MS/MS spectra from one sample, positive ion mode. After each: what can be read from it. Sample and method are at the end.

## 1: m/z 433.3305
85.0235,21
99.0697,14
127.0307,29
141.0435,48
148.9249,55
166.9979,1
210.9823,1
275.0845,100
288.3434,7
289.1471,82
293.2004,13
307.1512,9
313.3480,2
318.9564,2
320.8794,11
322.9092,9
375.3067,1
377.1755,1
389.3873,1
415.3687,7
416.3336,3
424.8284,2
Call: Tentative composition C27H45O4+. A better scan would help confirm this. Some main peaks are unassigned, so the spectrum may be mixed. Observed at 2724 s.

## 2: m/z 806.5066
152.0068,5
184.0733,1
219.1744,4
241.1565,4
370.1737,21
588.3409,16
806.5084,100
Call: Tentatively CC(C)Cc1cc(Cn2c(=O)n(Cc3cc(CC(C)C)c(O)c(C(C)(C)C)c3)c(=O)n(Cc3cc(CC(C)C)c(O)c(C(C)(C)C)c3)c2=O)cc(C(C)(C)C)c1O or a related isomer (C48H69N3O6, [M+Na]+). Class: Benzene and substituted derivatives. (p = 0.51). Observed at 2731 s.
Candidates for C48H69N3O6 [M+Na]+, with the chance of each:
Irganox 3114, CC(C)(C)c1cc(Cn2c(=O)n(Cc3cc(C(C)(C)C)c(O)c(C(C)(C)C)c3)c(=O)n(Cc3cc(C(C)(C)C)c(O)c(C(C)(C)C)c3)c2=O)cc(C(C)(C)C)c1O, p=30%
CC(C)Cc1cc(Cn2c(=O)n(Cc3cc(CC(C)C)c(O)c(C(C)(C)C)c3)c(=O)n(Cc3cc(CC(C)C)c(O)c(C(C)(C)C)c3)c2=O)cc(C(C)(C)C)c1O, p=3%
something else, p=67%
Peaks:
806.5084 = C48H69N3NaO6+ precursor
370.1737 = C18H25N3NaO4+
241.1565 = C15H22NaO+
219.1744 = C15H23O+
152.0068 = C3H3N3NaO3+

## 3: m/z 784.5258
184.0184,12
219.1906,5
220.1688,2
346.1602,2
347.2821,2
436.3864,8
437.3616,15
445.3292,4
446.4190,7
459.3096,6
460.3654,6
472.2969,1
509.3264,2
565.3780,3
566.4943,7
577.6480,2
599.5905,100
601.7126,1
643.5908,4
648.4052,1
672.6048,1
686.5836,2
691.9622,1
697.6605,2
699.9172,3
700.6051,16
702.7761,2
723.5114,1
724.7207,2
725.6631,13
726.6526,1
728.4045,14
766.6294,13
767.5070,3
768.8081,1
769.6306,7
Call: Tentative composition C48H70N3O6+. Another ion of the same compound would help confirm this. Some main peaks are unassigned, so the spectrum may be mixed. Observed at 2740 s.

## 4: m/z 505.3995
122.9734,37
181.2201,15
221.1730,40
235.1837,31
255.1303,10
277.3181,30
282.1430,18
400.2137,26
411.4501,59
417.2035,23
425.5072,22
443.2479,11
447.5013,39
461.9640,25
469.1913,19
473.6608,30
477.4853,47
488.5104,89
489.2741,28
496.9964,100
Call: Tentative composition C30H53N2O4+. A better scan would help confirm this. Observed at 2743 s.

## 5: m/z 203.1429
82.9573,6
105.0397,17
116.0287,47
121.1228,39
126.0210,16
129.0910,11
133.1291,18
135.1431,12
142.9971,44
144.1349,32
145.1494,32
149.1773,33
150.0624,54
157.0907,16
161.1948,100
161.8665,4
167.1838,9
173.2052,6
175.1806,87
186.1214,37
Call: No confident formula. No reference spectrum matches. Observed at 2745 s.

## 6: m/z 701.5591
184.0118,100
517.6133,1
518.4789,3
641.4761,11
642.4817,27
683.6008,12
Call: Tentative composition C39H78N2O6P+. A better scan would help confirm this. Observed at 2758 s.

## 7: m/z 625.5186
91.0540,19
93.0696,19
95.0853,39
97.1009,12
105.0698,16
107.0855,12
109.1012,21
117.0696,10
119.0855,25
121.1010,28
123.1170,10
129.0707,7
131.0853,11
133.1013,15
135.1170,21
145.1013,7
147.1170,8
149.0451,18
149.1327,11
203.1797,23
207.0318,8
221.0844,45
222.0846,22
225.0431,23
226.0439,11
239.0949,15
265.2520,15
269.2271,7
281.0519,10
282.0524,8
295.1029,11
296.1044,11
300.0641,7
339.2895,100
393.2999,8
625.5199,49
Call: Likely formula C41H70O5 ([M+H-H2O]+, ion C41H69O4+). (p = 0.70). Observed at 2759 s.
Peaks:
625.5199 = C41H69O4+ precursor
393.2999 = C24H41O4+
339.2895 = C21H39O3+
269.2271 = C20H29+
265.2520 = C18H33O+
203.1797 = C15H23+
149.1327 = C11H17+
147.1170 = C11H15+
145.1013 = C11H13+
135.1170 = C10H15+
133.1013 = C10H13+
131.0853 = C10H11+
129.0707 = C10H9+
123.1170 = C9H15+
121.1010 = C9H13+
119.0855 = C9H11+
117.0696 = C9H9+
109.1012 = C8H13+
107.0855 = C8H11+
105.0698 = C8H9+
97.1009 = C7H13+
95.0853 = C7H11+
93.0696 = C7H9+
91.0540 = C7H7+

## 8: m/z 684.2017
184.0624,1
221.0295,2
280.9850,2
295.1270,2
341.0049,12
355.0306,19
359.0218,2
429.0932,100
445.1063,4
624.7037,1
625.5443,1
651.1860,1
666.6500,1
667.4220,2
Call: Reads as siloxane background ion. A better scan would help confirm this. (p = 0.93). Observed at 2761 s.

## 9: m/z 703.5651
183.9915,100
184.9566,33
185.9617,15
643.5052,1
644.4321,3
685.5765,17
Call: Tentatively the lipid SM 34:2;O2 (C39H77N2O6P, [M+H]+). What was isolated is the M+2 isotope of that ion. (p = 0.57). Observed at 2766 s.

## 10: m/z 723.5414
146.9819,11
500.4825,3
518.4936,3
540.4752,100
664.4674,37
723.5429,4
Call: Tentatively the lipid SM 34:2;O2 (C39H77N2O6P, [M+Na]+). (p = 0.55). Observed at 2766 s.
Peaks:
723.5429 = C39H77N2NaO6P+ precursor
664.4674 = C36H68NNaO6P+
146.9819 = C2H5NaO4P+

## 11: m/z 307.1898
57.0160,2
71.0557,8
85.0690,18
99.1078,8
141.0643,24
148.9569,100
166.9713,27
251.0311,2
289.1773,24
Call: Tentative composition C18H27O4+. A better scan would help confirm this. Some main peaks are unassigned, so the spectrum may be mixed. Observed at 2771 s.

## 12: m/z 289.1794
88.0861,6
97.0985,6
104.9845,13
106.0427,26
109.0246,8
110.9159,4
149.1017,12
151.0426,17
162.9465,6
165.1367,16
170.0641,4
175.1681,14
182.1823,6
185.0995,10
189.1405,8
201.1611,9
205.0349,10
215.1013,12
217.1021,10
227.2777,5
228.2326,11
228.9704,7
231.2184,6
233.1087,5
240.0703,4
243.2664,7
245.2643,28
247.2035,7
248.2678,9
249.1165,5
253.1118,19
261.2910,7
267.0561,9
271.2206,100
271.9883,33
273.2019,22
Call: Tentative composition C18H25O3+. A better scan would help confirm this. Some main peaks are unassigned, so the spectrum may be mixed. Observed at 2775 s.

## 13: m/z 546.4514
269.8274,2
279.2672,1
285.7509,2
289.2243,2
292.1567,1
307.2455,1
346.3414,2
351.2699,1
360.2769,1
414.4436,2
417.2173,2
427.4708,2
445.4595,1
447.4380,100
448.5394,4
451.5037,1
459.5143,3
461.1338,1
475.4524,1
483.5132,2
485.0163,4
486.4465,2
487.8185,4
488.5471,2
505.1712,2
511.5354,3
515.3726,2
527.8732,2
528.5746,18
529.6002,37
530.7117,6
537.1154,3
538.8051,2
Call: Tentative composition C34H60NO4+. A better scan would help confirm this. Some main peaks are unassigned, so the spectrum may be mixed. Observed at 2778 s.

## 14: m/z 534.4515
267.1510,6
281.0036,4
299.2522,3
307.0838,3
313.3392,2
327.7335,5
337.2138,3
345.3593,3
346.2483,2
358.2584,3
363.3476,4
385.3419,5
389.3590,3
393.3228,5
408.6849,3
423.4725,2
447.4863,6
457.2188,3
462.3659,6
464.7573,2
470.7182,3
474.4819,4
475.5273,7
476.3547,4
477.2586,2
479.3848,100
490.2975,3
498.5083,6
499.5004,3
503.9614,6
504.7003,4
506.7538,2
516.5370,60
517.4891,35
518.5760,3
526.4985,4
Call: The ion is C33H60NO4+. A better scan would help confirm this. Some main peaks are unassigned, so the spectrum may be mixed. Observed at 2779 s.

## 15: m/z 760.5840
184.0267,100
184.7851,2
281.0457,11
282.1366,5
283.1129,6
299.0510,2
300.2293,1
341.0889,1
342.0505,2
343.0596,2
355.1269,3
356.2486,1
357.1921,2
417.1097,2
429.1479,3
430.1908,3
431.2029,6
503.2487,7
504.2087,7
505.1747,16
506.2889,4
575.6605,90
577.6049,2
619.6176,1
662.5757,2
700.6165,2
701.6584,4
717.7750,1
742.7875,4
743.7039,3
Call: The ion is C42H83NO8P+. A better scan would help confirm this. Observed at 2788 s.

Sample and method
Source: Homo sapiens
Mass spectrometer: LTQ Orbitrap Velos
Study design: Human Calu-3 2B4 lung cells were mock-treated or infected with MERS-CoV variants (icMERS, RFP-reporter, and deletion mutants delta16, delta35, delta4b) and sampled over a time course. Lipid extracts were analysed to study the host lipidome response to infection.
Sample: method: lipidomics, positive mode; treatment: MERS-CoV expressing RFP infection; time: 3 hours; material: Calu-3 2B4 cells
Title: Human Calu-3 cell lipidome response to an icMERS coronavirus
Keywords: omics, lipidomics, MERS-CoV, CoronaMassKB
MassIVE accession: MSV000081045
